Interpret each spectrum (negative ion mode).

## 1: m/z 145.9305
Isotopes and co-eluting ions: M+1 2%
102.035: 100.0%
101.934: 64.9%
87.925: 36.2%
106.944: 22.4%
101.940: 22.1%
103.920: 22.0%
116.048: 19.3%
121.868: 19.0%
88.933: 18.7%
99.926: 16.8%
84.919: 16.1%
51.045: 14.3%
Likely inorganic or metal-containing ion. It comes off at 13.5 min. Energy setting: 60.

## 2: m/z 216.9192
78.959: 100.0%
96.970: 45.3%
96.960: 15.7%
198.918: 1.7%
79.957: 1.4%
Likely inorganic or metal-containing ion. The spectrum may be mixed. It comes off at 13.5 min. Energy setting: 60.

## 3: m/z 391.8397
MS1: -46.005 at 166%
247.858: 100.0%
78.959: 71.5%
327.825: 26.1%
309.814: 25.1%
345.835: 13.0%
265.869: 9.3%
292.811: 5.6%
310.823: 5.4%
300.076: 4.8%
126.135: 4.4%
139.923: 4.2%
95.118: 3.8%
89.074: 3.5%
Likely inorganic or metal-containing ion. It comes off at 13.6 min. Energy setting: 60.

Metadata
Instrument: Thermo Q Exactive Orbitrap
Preparation in this study: Freeze-dried leaf powder extracted with cold 80% ethanol, sonicated, dried and reconstituted in 50% methanol; UHPLC BEH C18 with water/methanol 0.1% formic acid gradient, Q Exactive Orbitrap, positive and negative modes.
This injection: method: negative mode; material: salicylic acid, abscisic acid, jasmonic acid, hydroxytyrosol mix; run type: standard; chromatography: Reversed phase; ACQUITY UPLC BEH C18 (100 x 2.1mm,1.7um)
Title: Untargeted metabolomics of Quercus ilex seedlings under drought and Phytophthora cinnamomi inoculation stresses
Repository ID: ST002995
